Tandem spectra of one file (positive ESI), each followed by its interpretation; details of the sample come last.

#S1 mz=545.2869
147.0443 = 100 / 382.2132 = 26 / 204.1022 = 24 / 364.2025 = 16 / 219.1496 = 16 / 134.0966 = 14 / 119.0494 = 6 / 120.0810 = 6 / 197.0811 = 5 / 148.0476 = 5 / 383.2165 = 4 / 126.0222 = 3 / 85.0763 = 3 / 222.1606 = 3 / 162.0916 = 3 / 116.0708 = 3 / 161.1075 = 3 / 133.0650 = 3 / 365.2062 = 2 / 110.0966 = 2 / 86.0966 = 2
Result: Low-mass fragments fit 134.0966 C9H12N+, 120.0810 C8H10N+. It comes off at 3.4 min.

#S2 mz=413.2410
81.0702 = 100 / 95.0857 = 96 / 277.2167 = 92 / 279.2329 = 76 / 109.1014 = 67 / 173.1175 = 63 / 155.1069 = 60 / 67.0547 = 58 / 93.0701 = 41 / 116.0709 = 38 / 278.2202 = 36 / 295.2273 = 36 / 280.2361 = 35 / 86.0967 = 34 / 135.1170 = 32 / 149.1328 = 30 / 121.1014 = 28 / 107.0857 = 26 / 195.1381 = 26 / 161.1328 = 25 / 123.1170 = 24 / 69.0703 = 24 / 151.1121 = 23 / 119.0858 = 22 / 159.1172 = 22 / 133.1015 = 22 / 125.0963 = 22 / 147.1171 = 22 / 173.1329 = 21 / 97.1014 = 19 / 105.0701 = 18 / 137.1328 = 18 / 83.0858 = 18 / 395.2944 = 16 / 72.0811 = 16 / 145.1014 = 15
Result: Ion formula probably C18H38NO7S+. What was isolated is the M+1 isotope of that ion. Estimated probability 0.50. It comes off at 3.4 min.

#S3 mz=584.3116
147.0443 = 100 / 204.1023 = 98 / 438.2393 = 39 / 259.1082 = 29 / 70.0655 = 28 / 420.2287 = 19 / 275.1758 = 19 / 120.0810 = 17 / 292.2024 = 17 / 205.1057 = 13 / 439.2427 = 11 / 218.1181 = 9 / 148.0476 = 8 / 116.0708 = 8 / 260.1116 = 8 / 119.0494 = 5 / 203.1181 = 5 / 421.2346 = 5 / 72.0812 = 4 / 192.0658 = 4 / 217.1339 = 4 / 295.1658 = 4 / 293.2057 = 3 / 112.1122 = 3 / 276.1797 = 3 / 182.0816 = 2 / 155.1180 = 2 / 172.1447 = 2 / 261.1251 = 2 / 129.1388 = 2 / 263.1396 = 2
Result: Low-mass fragments fit 120.0810 C8H10N+, 116.0708 C5H10NO2+, 70.0655 C4H8N+. Commonly read as 120.0810 (phenylalanine immonium), 70.0655 (proline immonium), though other structures fit. It comes off at 3.5 min.

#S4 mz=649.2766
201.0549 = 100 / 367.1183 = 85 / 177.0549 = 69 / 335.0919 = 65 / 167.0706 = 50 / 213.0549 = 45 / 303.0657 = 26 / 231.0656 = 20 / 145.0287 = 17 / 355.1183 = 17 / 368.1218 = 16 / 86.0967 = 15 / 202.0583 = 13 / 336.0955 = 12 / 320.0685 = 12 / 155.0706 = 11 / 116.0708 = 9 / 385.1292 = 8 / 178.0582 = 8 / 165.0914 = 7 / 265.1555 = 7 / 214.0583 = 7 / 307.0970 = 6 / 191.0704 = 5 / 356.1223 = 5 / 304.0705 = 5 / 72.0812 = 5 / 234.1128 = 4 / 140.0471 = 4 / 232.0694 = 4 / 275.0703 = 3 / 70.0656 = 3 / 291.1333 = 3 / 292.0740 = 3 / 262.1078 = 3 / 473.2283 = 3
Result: Likely formula C35H40N2O10 ([M+H]+, ion C35H41N2O10+). Estimated probability 0.85. It comes off at 3.5 min.
Possible structures for C35H40N2O10 [M+H]+ (probability): COc1cc(C=CC(=O)NCCCCNC(=O)C=Cc2cc(OC)c3c(c2)C(CO)C(c2cc(OC)c(O)c(OC)c2)O3)ccc1O (in silico) (0.10); something else (0.90)

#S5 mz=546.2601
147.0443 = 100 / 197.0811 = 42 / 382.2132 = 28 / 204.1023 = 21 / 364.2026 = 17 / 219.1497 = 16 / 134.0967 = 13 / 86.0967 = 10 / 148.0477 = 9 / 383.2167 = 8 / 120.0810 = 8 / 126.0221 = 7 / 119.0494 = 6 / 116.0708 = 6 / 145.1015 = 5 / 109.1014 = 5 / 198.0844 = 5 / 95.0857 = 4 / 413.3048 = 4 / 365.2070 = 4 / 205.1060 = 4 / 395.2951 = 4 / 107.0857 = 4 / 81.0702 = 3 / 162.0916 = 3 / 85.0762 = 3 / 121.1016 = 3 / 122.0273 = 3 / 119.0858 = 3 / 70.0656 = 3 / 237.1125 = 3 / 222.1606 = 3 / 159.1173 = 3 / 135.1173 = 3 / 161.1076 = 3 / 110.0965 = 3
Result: Ion formula probably C31H36N3O6+. Estimated probability 0.74. It comes off at 3.5 min.

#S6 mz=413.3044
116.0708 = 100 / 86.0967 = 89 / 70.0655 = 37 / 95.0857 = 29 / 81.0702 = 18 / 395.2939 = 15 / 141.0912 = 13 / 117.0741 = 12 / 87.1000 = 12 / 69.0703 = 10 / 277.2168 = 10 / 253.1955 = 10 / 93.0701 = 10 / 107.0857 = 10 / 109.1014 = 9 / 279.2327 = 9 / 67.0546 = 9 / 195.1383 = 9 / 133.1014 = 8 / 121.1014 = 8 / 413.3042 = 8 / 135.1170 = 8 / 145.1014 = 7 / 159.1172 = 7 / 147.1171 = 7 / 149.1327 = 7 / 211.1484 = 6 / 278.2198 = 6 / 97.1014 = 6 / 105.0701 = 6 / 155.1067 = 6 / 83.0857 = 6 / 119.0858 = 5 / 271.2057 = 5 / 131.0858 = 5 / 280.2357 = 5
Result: Mass differences fit H2O to 395.2939. Low-mass fragments fit 141.0912 C8H13O2+, 116.0708 C5H10NO2+, 95.0857 C7H11+, 93.0701 C7H9+, 86.0967 C5H12N+, 81.0702 C6H9+, 70.0655 C4H8N+, 69.0703 C5H9+. Commonly read as 86.0967 (leucine or isoleucine immonium), 70.0655 (proline immonium), though other structures fit. It comes off at 3.5 min.

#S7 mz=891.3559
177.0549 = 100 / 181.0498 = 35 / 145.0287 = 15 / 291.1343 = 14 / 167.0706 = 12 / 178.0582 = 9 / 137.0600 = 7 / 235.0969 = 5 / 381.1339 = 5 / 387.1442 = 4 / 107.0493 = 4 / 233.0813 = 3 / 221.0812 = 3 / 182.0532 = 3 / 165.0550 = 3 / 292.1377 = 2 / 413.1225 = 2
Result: Low-mass fragments fit 167.0706 C9H11O3+, 137.0600 C8H9O2+. It comes off at 3.5 min.

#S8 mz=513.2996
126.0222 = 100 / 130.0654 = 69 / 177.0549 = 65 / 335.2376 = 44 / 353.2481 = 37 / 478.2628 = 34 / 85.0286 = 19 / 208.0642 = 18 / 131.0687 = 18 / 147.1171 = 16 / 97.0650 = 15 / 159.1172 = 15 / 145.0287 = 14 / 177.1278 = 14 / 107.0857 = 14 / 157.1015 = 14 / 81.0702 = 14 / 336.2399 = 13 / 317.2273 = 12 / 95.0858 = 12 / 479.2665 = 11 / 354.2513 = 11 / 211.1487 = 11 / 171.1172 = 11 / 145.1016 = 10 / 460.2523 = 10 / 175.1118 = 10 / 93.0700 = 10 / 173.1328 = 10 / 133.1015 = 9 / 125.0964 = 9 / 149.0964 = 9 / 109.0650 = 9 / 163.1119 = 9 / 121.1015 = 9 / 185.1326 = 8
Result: Mass differences fit H2O + NH3 to 478.2628. Ion formula probably C26H45N2O6S+. Another ion of the same compound would help confirm this. Estimated probability 0.72. It comes off at 3.5 min.

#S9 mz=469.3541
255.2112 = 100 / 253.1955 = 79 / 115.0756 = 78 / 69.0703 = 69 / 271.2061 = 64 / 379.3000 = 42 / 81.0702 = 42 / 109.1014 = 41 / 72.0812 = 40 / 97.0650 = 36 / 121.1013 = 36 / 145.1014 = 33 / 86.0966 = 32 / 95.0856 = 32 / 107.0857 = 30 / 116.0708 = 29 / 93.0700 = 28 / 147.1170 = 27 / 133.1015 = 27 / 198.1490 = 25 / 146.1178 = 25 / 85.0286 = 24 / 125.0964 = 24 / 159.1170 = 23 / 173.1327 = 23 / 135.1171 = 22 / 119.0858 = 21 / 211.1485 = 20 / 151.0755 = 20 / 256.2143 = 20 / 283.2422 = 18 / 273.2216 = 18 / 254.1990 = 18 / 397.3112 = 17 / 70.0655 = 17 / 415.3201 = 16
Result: Low-mass fragments fit 145.1014 C11H13+, 121.1013 C9H13+, 115.0756 C6H11O2+, 109.1014 C8H13+, 97.0650 C6H9O+, 81.0702 C6H9+, 72.0812 C4H10N+, 69.0703 C5H9+. Ranked ion formulas (unconfirmed): C28H45N4O2+ (score 0.49, explains 100%). It comes off at 3.5 min.

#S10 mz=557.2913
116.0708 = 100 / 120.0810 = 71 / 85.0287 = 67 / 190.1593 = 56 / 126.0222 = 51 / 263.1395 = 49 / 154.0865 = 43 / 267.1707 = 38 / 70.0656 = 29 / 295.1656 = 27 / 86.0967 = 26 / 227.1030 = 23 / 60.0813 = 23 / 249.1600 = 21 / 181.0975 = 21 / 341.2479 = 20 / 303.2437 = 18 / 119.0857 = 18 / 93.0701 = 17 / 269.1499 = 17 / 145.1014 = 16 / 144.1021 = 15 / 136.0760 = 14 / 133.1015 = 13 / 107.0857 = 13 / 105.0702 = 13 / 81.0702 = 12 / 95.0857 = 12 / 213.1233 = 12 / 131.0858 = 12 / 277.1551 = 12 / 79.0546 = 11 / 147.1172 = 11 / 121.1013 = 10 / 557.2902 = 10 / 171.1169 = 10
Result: Low-mass fragments fit 154.0865 C8H12NO2+, 120.0810 C8H10N+, 119.0857 C9H11+, 116.0708 C5H10NO2+, 86.0967 C5H12N+, 85.0287 C4H5O2+, 70.0656 C4H8N+, 60.0813 C3H10N+. Commonly read as 120.0810 (phenylalanine immonium), 86.0967 (leucine or isoleucine immonium), 85.0287 (the acylcarnitine marker), though other structures fit. It comes off at 3.5 min.

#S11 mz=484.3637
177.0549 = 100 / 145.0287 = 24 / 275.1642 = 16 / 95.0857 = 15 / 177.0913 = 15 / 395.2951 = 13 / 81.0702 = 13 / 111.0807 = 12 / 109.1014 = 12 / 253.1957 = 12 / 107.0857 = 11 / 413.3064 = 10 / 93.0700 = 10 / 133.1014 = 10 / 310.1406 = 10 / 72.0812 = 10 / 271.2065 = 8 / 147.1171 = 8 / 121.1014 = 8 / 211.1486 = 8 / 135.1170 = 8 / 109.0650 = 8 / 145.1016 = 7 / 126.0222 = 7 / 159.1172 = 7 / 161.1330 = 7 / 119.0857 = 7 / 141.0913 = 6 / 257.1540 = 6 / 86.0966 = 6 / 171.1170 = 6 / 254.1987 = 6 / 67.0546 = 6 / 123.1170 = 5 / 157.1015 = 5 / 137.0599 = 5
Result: Ion formula probably C27H50NO6+. Estimated probability 0.55. It comes off at 3.5 min.

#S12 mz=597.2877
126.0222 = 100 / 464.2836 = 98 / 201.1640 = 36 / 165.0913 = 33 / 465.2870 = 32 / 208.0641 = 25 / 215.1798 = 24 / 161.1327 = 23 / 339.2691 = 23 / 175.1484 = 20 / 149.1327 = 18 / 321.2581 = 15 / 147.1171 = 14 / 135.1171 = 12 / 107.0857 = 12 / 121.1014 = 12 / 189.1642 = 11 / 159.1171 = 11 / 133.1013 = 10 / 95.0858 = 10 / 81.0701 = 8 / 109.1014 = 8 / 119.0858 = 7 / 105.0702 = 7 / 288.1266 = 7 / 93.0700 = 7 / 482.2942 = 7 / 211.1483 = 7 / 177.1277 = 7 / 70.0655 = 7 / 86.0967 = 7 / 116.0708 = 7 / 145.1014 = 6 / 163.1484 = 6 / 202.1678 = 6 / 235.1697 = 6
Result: [M+NH4]+ of C26H45NO9S2; probably Taurochenodeoxycholic acid 3-sulfate, CC(CCC(=O)NCCS(=O)(=O)O)C1CCC2C3C(O)CC4CC(OS(=O)(=O)O)CCC4(C)C3CCC12C or a near isomer. Likely class: Steroids and steroid derivatives. Estimated probability 0.89. It comes off at 3.5 min.
Possible structures for C26H45NO9S2 [M+NH4]+ (probability): Taurochenodeoxycholic acid 3-sulfate, CC(CCC(=O)NCCS(=O)(=O)O)C1CCC2C3C(O)CC4CC(OS(=O)(=O)O)CCC4(C)C3CCC12C (0.38); Taurochenodeoxycholic acid 7-sulfate, CC(CCC(=O)NCCS(=O)(=O)O)C1CCC2C3C(OS(=O)(=O)O)CC4CC(O)CCC4(C)C3CCC12C (0.12); taurodeoxycholic acid 3-sulfate, CC(CCC(=O)NCCS(=O)(=O)O)C1CCC2C3CCC4CC(OS(=O)(=O)O)CCC4(C)C3CC(O)C12C (0.09); something else (0.41)

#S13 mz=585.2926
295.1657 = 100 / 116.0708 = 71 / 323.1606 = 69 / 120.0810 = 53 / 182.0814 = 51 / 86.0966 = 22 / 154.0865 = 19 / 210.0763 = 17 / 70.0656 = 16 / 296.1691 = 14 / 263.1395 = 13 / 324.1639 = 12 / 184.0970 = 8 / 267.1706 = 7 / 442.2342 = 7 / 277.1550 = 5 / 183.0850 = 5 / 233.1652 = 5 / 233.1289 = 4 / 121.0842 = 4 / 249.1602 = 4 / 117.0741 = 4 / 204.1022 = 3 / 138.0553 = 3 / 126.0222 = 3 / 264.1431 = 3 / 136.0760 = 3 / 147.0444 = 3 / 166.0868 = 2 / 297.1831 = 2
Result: Likely formula C30H40N4O8 ([M+H]+, ion C30H41N4O8+). Estimated probability 0.77. It comes off at 3.5 min.

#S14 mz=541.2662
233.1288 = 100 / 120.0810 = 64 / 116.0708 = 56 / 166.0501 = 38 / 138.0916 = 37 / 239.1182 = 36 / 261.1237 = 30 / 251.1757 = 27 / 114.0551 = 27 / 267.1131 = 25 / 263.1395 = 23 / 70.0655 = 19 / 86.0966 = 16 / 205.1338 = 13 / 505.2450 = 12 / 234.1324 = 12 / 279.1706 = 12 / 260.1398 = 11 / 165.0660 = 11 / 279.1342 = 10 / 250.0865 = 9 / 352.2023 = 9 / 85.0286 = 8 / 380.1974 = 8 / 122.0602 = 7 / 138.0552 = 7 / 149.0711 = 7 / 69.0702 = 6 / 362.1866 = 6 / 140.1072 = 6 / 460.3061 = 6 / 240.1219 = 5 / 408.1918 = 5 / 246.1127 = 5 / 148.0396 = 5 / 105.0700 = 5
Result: Mass differences fit 2 H2O to 505.2450. Low-mass fragments fit 138.0916 C8H12NO+, 122.0602 C7H8NO+, 120.0810 C8H10N+, 116.0708 C5H10NO2+, 114.0551 C5H8NO2+, 86.0966 C5H12N+, 85.0286 C4H5O2+, 70.0655 C4H8N+. Commonly read as 120.0810 (phenylalanine immonium), 86.0966 (leucine or isoleucine immonium), 70.0655 (proline immonium), though other structures fit. Ranked ion formulas (unconfirmed): C28H37N4O7+ (score 0.27, explains 100%). It comes off at 3.5 min.

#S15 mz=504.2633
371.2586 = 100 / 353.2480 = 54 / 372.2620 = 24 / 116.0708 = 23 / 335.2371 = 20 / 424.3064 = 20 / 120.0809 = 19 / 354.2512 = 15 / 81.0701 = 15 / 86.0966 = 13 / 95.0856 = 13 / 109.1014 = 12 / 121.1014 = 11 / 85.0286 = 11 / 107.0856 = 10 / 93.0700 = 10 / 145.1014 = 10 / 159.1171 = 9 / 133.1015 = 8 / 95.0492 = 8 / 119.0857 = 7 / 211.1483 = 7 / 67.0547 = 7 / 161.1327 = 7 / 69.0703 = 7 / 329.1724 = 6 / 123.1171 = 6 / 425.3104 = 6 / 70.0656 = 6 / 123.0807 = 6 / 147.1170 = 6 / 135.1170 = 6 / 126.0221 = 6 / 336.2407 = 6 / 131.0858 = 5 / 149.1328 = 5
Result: Mass differences fit SO3 to 424.3064. Ion formula C24H42NO8S+; adduct and structure open. A better scan would help confirm this. It comes off at 3.6 min.

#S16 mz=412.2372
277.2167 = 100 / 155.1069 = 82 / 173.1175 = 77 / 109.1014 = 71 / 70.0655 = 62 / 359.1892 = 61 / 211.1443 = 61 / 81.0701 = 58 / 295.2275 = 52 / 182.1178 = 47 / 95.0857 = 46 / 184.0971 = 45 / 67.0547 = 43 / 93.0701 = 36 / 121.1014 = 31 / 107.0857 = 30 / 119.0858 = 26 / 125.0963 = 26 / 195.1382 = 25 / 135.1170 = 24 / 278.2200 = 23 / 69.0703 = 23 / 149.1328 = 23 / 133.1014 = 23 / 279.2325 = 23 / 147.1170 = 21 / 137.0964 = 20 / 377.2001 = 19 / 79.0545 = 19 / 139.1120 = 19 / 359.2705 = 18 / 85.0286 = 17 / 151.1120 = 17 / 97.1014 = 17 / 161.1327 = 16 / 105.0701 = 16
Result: Mass differences fit H2O + NH3 to 377.2001. Ion formula probably C18H38NO7S+. Another ion of the same compound would help confirm this. Estimated probability 0.84. It comes off at 3.6 min.

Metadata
Source: Mus musculus
Mass spectrometer: Q Exactive
Material: feces
Method: C18 positive mode DDA Q Exactive
Data set: Maternal Infant Mouse Antibiotics
Keywords: antibiotics, milk
